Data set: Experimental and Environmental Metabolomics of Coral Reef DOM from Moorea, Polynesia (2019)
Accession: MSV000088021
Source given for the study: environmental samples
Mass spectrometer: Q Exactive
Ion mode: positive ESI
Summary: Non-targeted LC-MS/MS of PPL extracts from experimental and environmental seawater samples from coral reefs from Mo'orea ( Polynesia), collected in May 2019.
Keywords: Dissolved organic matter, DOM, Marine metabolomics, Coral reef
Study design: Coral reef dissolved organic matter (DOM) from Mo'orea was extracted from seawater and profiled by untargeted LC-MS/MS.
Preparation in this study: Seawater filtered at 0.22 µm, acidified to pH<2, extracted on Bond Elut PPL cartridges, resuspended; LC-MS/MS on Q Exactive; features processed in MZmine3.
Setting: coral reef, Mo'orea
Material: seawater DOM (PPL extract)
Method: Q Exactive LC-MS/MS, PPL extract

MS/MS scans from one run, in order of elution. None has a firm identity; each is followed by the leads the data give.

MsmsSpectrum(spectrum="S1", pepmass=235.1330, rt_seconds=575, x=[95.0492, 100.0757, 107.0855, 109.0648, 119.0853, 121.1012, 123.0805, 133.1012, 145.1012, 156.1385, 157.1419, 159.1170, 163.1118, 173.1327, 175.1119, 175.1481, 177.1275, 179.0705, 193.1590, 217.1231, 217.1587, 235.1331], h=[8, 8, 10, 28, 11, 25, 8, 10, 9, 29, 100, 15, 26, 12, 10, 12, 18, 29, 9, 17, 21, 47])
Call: Composition C14H19O3+; not identified further. Estimated probability 1.00.
Peak assignments: m/z 235.1331 precursor; m/z 217.1231 C14H17O2+; m/z 179.0705 C10H11O3+; m/z 177.1275 C12H17O+; m/z 175.1119 C12H15O+; m/z 173.1327 C13H17+; m/z 163.1118 C11H15O+; m/z 159.1170 C12H15+; m/z 145.1012 C11H13+; m/z 133.1012 C10H13+; m/z 123.0805 C8H11O+; m/z 121.1012 C9H13+; m/z 119.0853 C9H11+; m/z 109.0648 C7H9O+; m/z 107.0855 C8H11+; m/z 95.0492 C6H7O+

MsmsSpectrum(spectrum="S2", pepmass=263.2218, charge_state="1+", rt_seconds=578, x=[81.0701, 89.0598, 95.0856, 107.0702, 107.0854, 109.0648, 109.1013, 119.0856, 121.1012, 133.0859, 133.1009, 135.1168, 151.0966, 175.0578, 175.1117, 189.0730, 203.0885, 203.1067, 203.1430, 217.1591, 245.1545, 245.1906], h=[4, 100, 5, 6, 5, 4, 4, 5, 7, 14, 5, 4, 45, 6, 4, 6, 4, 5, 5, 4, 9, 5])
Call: [M+H]+ of C14H30O4; a weak lead is 2-[2-(2-octoxyethoxy)ethoxy]ethanol, CCCCCCCCOCCOCCOCCO or something close to it. Estimated probability 0.50.
Peak assignments: m/z 151.0966 C6H15O4+; m/z 135.1168 C10H15+; m/z 133.1009 C10H13+; m/z 121.1012 C9H13+; m/z 119.0856 C9H11+; m/z 109.0648 C7H9O+; m/z 107.0854 C8H11+; m/z 107.0702 C4H11O3+; m/z 95.0856 C7H11+; m/z 81.0701 C6H9+
Chance of each structure for C14H30O4 [M+H]+: 2-[2-(2-octoxyethoxy)ethoxy]ethanol, CCCCCCCCOCCOCCOCCO 0.14; something else 0.86

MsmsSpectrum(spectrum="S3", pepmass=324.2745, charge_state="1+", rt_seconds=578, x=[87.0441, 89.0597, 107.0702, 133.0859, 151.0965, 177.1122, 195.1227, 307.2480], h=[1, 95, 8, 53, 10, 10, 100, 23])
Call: [M+NH4]+ of C16H34O5, probably CCCCCCCCOCCOCCOCCOCCO. Estimated probability 0.72.
Peak assignments: m/z 307.2480 C16H35O5+; m/z 195.1227 C8H19O5+ (piece *OCCOCCOCCOCCO); m/z 177.1122 C8H17O4+ (piece *CCOCCOCCOCCO); m/z 151.0965 C6H15O4+ (piece *OCCOCCOCCO); m/z 133.0859 C6H13O3+ (piece *CCOCCOCCO); m/z 107.0702 C4H11O3+ (piece *OCCOCCO); m/z 89.0597 C4H9O2+ (piece *CCOCCO)
Chance of each structure for C16H34O5 [M+NH4]+: CCCCCCCCOCCOCCOCCOCCO 0.72; something else 0.28

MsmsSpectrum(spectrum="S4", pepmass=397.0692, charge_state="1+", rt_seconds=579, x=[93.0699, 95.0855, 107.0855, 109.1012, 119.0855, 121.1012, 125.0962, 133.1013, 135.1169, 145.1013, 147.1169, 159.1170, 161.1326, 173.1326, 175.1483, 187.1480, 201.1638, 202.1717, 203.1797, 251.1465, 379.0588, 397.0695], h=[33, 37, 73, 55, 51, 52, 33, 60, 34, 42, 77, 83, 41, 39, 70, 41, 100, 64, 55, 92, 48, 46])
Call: Precursor loses H2O to 379.0588. Low-mass fragments fit 173.1326 C13H17+, 161.1326 C12H17+, 159.1170 C12H15+, 147.1169 C11H15+, 145.1013 C11H13+, 135.1169 C10H15+, 133.1013 C10H13+, 125.0962 C8H13O+, 121.1012 C9H13+, 119.0855 C9H11+, 109.1012 C8H13+, 107.0855 C8H11+, 95.0855 C7H11+, 93.0699 C7H9+. No formula scored well. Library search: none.

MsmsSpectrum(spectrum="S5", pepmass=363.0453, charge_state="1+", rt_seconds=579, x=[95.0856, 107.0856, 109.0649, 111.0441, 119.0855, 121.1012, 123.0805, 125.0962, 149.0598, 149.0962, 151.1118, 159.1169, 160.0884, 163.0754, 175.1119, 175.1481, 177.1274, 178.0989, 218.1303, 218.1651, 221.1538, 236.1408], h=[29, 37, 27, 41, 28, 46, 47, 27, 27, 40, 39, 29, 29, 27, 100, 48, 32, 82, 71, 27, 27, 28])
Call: Low-mass fragments fit 159.1169 C12H15+, 151.1118 C10H15O+, 149.0962 C10H13O+, 125.0962 C8H13O+, 123.0805 C8H11O+, 121.1012 C9H13+, 119.0855 C9H11+, 111.0441 C6H7O2+, 109.0649 C7H9O+, 107.0856 C8H11+, 95.0856 C7H11+. No formula scored well. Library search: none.

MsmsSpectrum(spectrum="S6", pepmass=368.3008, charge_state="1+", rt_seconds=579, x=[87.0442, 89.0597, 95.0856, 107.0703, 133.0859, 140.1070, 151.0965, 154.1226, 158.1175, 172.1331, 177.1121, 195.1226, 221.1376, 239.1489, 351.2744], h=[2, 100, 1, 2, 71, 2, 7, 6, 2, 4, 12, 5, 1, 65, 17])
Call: [M+NH4]+ of C18H38O6, probably 3,6,9,12,15-Pentaoxatricosan-1-ol, CCCCCCCCOCCOCCOCCOCCOCCO. Estimated probability 0.71.
Peak assignments: m/z 351.2744 C18H39O6+; m/z 239.1489 C10H23O6+ (piece *OCCOCCOCCOCCOCCO); m/z 195.1226 C8H19O5+ (piece *OCCOCCOCCOCCO); m/z 177.1121 C8H17O4+ (piece *CCOCCOCCOCCO); m/z 172.1331 C9H18NO2+; m/z 154.1226 C9H16NO+; m/z 151.0965 C6H15O4+ (piece *OCCOCCOCCO); m/z 133.0859 C6H13O3+ (piece *CCOCCOCCO); m/z 89.0597 C4H9O2+ (piece *CCOCCO)
Chance of each structure for C18H38O6 [M+NH4]+: 3,6,9,12,15-Pentaoxatricosan-1-ol, CCCCCCCCOCCOCCOCCOCCOCCO 0.71; something else 0.29

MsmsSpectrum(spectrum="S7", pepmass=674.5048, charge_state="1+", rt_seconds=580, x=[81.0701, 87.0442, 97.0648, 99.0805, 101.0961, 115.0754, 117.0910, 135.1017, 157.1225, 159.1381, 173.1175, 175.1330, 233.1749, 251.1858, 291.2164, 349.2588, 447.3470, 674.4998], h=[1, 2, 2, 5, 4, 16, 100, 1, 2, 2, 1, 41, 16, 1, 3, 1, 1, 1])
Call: [M+NH4]+ of C33H68O12, probably PPG (11), CC(O)COC(C)COC(C)COC(C)COC(C)COC(C)COC(C)COC(C)COC(C)COC(C)COC(C)CO. Estimated probability 0.71.
Peak assignments: m/z 674.4998 precursor; m/z 233.1749 C12H25O4+; m/z 175.1330 C9H19O3+; m/z 117.0910 C6H13O2+; m/z 115.0754 C6H11O2+; m/z 101.0961 C6H13O+; m/z 99.0805 C6H11O+
Chance of each structure for C33H68O12 [M+NH4]+: PPG (11), CC(O)COC(C)COC(C)COC(C)COC(C)COC(C)COC(C)COC(C)COC(C)COC(C)COC(C)CO 0.71; something else 0.29

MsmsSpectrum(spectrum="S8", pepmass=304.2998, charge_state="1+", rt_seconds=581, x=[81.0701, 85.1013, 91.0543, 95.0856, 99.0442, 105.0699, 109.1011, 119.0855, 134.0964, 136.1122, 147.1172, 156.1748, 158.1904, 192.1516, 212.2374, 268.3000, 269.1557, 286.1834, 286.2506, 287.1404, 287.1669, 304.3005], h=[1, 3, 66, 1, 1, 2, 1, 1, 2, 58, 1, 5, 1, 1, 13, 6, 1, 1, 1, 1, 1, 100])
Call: C21H38N+; most likely C21H38N as [M]+. No structure assigned. Estimated probability 0.89.
Peak assignments: m/z 304.3005 precursor; m/z 212.2374 C14H30N+; m/z 156.1748 C10H22N+; m/z 136.1122 C9H14N+; m/z 91.0543 C7H7+; m/z 85.1013 C6H13+
Chance of each structure for C21H38N [M]+: Benzododecinium, CCCCCCCCCCCC[N+](C)(C)Cc1ccccc1 0.30; benzyl-dodecan-2-yl-dimethylazanium, CCCCCCCCCCC(C)[N+](C)(C)Cc1ccccc1 0.05; something else 0.65
